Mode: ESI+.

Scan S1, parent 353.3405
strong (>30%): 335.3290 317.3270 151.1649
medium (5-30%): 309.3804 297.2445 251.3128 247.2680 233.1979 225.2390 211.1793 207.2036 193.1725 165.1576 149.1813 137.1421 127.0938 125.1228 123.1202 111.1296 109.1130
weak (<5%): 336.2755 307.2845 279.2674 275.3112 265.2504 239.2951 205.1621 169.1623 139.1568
Composition C23H45O2+; not identified further. A better scan would help confirm this. Much of the strong signal is not assigned to this ion. Observed at 1536 s.

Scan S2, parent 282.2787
strong (>30%): 282.2794 [precursor] 247.2423 [C18H31+ loss of H2O + NH3]
medium (5-30%): 265.2527 [C18H33O+ loss of NH3] 163.1483 149.1326 [C11H17+ loss of C7H19NO] 142.1228 [C8H16NO+ loss of C10H20] 135.1169 [C10H15+ loss of C8H21NO] 128.1071 [C7H14NO+ loss of C11H22] 121.1012 [C9H13+ loss of C9H23NO] 114.0913 [C6H12NO+ loss of C12H24] 111.1167 [C8H15+ loss of C10H21NO] 109.1012 [C8H13+ loss of C10H23NO] 97.1010 [C7H13+ loss of C11H23NO] 95.0853 [C7H11+ loss of C11H25NO]
weak (<5%): 226.2166 [C14H28NO+ loss of C4H8] 212.2013 [C13H26NO+ loss of C5H10] 198.1855 [C12H24NO+ loss of C6H12] 191.1797 184.1696 [C11H22NO+ loss of C7H14] 181.1588 [C12H21O+ loss of C6H15N] 177.1639 170.1542 [C10H20NO+ loss of C8H16] 167.1432 [C11H19O+ loss of C7H17N] 165.1638 [C12H21+ loss of C6H15NO] 156.1384 [C9H18NO+ loss of C9H18] 153.1276 [C10H17O+ loss of C8H19N] 151.1482 [C11H19+ loss of C7H17NO] 139.1119 [C9H15O+ loss of C9H21N] 137.1328 [C10H17+ loss of C8H19NO] 125.1325 [C9H17+ loss of C9H19NO] 125.0961 [C8H13O+ loss of C10H23N] 123.1169 [C9H15+ loss of C9H21NO] 111.0805 [C7H11O+ loss of C11H25N] 107.0854 [C8H11+ loss of C10H25NO] 100.0755 [C5H10NO+ loss of C13H26] 97.0647 [C6H9O+ loss of C12H27N]
Tentatively the lipid FA 18:1 amide (C18H35NO, [M+H]+). Observed at 1512 s.

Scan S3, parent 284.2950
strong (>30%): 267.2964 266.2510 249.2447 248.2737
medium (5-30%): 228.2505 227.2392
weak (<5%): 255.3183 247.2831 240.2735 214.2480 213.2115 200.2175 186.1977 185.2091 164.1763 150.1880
Tentative composition C18H38NO+. Much of the strong signal is not assigned to this ion. Observed at 1518 s.

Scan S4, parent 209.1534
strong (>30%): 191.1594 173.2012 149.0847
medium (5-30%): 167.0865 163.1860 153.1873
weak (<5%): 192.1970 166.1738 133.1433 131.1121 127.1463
Composition C13H21O2+; not identified further. A better scan would help confirm this. Much of the strong signal is not assigned to this ion. Observed at 1504 s.

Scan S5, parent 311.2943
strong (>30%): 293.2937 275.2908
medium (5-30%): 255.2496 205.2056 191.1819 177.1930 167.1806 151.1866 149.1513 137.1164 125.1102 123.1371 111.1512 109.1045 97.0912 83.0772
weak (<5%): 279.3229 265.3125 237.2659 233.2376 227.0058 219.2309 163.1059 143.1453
Tentative composition C20H39O2+. Another ion of the same compound would help confirm this. Much of the strong signal is not assigned to this ion. Observed at 1531 s.

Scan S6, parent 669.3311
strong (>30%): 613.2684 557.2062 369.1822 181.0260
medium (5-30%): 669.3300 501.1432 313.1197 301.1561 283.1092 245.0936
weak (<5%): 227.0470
Precursor loses C4H8 to 613.2684. Candidate ion formulas, none certain: C34H55O9P2+ 0.23. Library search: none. Observed at 1531 s.

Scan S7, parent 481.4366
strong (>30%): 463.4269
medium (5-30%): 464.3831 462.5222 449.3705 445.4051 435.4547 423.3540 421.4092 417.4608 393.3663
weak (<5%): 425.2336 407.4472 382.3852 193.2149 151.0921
Precursor loses H2O to 463.4269. Candidate ion formulas, none certain: C29H57N2O3+ 0.57. The first would be C29H56N2O3 as [M+H]+. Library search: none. Observed at 1537 s.

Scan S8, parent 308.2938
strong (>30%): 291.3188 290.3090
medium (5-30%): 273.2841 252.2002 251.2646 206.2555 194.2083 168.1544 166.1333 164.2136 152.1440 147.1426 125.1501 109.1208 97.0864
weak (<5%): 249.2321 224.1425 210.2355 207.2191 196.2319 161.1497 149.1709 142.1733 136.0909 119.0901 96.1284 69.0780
Tentative composition C20H38NO+. A better scan would help confirm this. Much of the strong signal is not assigned to this ion. Observed at 1501 s.

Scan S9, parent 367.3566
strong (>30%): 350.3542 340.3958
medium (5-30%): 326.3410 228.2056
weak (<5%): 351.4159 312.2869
Composition C24H47O2+; not identified further. A better scan would help confirm this. Much of the strong signal is not assigned to this ion. Observed at 1541 s.

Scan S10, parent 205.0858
strong (>30%): 205.0885 149.1325 135.0805 [C9H11O+ loss of C3H2O2] 121.1013 [C9H13+ loss of C3O3]
medium (5-30%): 187.1513 185.0830 177.1274 177.0908 [C11H13O2+ loss of CO] 163.1115 149.9222 149.0959 [C10H13O+ loss of C2O2] 135.1167 109.1002 107.0490 [C7H7O+ loss of C5H6O2]
Tentative composition C12H13O3+. Observed at 1542 s.

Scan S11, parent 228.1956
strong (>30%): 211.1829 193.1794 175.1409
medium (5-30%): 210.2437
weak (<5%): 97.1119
Composition C13H26NO2+; not identified further. A better scan would help confirm this. Much of the strong signal is not assigned to this ion. Observed at 1542 s.

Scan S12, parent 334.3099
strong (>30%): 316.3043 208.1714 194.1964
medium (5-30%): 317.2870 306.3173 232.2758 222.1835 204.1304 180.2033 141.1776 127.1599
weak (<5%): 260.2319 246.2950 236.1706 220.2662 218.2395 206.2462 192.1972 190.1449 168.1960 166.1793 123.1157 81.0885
Tentative composition C22H40NO+. Observed at 1522 s.

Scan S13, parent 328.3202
strong (>30%): 328.3212 [precursor] 311.2943 [C20H39O2+ loss of NH3] 310.3106 [C20H40NO+ loss of H2O]
medium (5-30%): 286.3110 [C18H40NO+ loss of C2H2O] 282.3156 [C19H40N+ loss of CH2O2] 268.2999 [C18H38N+ loss of C2H4O2] 267.2683 [C18H35O+ loss of C2H7NO] 123.1167 [C9H15+] 109.1011 [C8H13+] 97.1009 [C7H13+] 95.0853 [C7H11+]
weak (<5%): 298.3104 [C19H40NO+ loss of CH2O] 137.1330 111.1167 [C8H15+]
Tentatively NAE 18:0, CCCCCCCCCCCCCCCCCC(=O)NCCO or a related isomer (C20H41NO2, [M+H]+). Observed at 1515 s.
Ranked candidates for C20H41NO2 [M+H]+: NAE 18:0, CCCCCCCCCCCCCCCCCC(=O)NCCO, p=0.69; none of these, p=0.31

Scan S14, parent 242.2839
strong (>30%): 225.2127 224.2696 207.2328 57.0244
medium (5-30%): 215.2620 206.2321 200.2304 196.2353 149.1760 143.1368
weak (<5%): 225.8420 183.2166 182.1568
Composition C16H36N+; not identified further. Much of the strong signal is not assigned to this ion. Observed at 1503 s.

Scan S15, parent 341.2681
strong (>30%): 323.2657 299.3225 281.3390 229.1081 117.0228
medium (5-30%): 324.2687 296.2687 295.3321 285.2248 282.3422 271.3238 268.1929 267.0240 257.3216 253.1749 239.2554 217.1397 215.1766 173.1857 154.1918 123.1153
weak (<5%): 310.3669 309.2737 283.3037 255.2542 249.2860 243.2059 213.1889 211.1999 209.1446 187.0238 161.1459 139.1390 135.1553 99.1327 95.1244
Tentative composition C20H37O4+. A better scan would help confirm this. Much of the strong signal is not assigned to this ion. Observed at 1535 s.

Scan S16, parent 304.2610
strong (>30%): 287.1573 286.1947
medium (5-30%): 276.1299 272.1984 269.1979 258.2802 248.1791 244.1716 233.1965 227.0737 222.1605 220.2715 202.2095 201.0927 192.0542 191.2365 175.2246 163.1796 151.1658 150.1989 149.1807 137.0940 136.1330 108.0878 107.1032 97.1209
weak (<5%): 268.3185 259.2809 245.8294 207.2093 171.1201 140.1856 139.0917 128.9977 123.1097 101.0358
Composition C18H35NNaO+; not identified further. Another ion of the same compound would help confirm this. Much of the strong signal is not assigned to this ion. Observed at 1511 s.

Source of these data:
Organism or sample type: Homo sapiens
MS platform: LTQ Orbitrap Velos
Preparation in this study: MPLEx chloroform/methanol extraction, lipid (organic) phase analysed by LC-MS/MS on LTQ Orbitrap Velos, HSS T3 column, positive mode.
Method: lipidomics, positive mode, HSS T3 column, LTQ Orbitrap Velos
Treatment: icMERS-CoV infection
Time: 36 h
Extract: MPLEx chloroform phase (lipids)
Material: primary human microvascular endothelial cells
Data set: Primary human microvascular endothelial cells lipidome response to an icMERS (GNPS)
Keywords: omics, lipidomics, MERS-CoV
